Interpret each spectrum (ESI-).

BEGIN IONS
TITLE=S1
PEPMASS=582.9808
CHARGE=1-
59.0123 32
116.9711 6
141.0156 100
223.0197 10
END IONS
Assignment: Likely salt cluster ion: C12H21O16PNa4K-. Retention 0.3 min. Energy setting: 32.5.

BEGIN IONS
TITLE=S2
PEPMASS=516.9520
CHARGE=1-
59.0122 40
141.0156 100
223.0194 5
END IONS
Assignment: Likely salt cluster ion: C10H18O14PNa2K2-. Retention 0.3 min. Energy setting: 32.5.

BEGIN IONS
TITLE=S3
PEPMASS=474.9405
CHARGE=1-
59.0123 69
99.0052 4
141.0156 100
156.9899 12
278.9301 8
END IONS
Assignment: Likely salt cluster ion: C8H16O13PNa2K2-. Retention 0.3 min. Energy setting: 32.5.

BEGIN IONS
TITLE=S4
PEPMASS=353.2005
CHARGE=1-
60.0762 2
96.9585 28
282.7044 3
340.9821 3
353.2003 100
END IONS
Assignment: Tentative composition C16H33O6S-. This ion alone may not settle the call. Retention 1.7 min. Energy setting: 32.5.

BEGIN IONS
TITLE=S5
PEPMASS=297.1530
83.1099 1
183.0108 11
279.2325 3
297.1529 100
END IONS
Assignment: Tentative composition C16H25O3S-. This scan alone may not settle the call. Retention 1.5 min. Energy setting: 32.5.
Annotated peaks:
- 297.1529: C16H25O3S- precursor
- 183.0108: C8H7O3S-
Chance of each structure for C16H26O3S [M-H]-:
- 4-decan-3-ylbenzenesulfonic acid, CCCCCCCC(CC)c1ccc(S(=O)(=O)O)cc1: 0.10
- not listed: 0.90

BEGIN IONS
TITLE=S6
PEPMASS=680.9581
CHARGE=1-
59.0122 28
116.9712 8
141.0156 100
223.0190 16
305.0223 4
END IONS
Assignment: Likely salt cluster ion: C14H24O18PNa4K2-. Retention 0.3 min. Energy setting: 32.5.

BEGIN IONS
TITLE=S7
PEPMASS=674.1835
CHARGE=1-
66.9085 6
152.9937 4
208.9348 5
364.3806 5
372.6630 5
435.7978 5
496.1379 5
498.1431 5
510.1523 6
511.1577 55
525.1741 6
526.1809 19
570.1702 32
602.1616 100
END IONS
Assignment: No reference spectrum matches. Tentative formulas, best first: C30H32N3O15- 0.59. Top candidate: [M-H]- of C30H33N3O15. Under C30H32N3O15-: fragment formulas: 602.1616 C27H28N3O13-, 526.1809 C26H28N3O9-, 496.1379 C29H22NO7-. Retention 1.8 min. Energy setting: 32.5.

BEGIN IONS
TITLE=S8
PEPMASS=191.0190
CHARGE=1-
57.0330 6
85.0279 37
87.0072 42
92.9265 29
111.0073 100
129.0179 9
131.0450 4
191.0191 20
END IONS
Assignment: Tentative composition C6H7O7-. This spectrum alone may not be enough to confirm it. Retention 0.2 min. Energy setting: 32.5.

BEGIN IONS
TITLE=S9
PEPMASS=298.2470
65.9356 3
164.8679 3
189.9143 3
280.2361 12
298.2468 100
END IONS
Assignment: Ion formula C18H33O3-; adduct and structure open. What was isolated is the M+1 isotope of that ion. Retention 1.6 min. Energy setting: 32.5.

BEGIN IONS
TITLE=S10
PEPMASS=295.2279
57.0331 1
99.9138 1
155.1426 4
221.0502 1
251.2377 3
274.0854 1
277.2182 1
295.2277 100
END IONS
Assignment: C18H31O3-; most likely C18H32O3 as [M-H]-. No structure assigned. Retention 1.6 min. Energy setting: 32.5.

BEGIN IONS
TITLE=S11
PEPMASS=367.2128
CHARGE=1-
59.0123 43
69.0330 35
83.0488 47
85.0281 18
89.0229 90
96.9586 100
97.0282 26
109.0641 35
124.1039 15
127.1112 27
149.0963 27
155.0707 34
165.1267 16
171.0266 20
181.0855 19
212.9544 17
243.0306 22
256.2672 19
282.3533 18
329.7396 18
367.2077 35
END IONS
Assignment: Tentative composition C20H31O6-. Some main peaks are unassigned, so the spectrum may be mixed. Retention 0.3 min. Energy setting: 32.5.

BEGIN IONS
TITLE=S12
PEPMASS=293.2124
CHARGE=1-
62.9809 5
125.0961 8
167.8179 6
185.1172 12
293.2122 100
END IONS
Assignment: Likely the lipid FA 18:3;O (C18H30O3, [M-H]-). This scan alone may not settle the call. Retention 1.5 min. Energy setting: 32.5.
Annotated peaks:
- 293.2122: C18H29O3- precursor
- 185.1172: C10H17O3-
- 125.0961: C8H13O-

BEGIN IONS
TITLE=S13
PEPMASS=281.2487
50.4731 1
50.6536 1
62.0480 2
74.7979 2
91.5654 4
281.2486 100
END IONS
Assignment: Ion formula C18H33O2-; adduct and structure open. This scan alone may not settle the call. Retention 1.1 min. Energy setting: 32.5.

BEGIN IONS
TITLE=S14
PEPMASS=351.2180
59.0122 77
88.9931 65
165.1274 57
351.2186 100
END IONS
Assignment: Tentative composition C20H31O5-. This scan alone may not settle the call. Retention 0.4 min. Energy setting: 32.5.

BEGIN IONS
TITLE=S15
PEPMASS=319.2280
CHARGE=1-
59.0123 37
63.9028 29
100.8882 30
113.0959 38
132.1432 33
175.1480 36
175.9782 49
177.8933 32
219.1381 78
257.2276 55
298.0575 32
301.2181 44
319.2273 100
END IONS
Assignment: Likely the lipid FA 20:4;O (C20H32O3, [M-H]-). Retention 1.5 min. Energy setting: 32.5.

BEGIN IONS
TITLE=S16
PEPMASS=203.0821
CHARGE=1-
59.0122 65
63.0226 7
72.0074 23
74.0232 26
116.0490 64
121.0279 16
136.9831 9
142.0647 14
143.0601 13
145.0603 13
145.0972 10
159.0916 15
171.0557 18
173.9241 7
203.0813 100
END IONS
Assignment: Tentative composition C11H11N2O2-. This spectrum alone may not be enough to confirm it. Some main peaks are unassigned, so the spectrum may be mixed. Retention 0.3 min. Energy setting: 32.5.

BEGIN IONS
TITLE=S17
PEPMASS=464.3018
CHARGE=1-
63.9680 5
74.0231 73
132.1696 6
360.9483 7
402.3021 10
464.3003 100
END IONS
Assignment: Ion formula C26H42NO6-; adduct and structure open. Retention 0.4 min. Energy setting: 32.5.

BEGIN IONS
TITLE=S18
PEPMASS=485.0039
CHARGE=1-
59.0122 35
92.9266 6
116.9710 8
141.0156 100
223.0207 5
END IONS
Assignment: Likely salt cluster ion: C12H18O12Na4K-. Retention 0.3 min. Energy setting: 32.5.

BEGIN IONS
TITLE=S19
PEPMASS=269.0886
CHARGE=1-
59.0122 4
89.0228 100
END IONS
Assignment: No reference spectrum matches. Tentative formulas, best first: C10H13N4O5- 0.43. Retention 0.3 min. Energy setting: 32.5.

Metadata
Source: Homo sapiens
Acquired on: Thermo Q Exactive Orbitrap
Sample: method: reversed-phase C18, negative mode; clinical group: healthy control; extract: methanol; material: whole blood; disease state: Healthy control; sample source: Whole blood
Data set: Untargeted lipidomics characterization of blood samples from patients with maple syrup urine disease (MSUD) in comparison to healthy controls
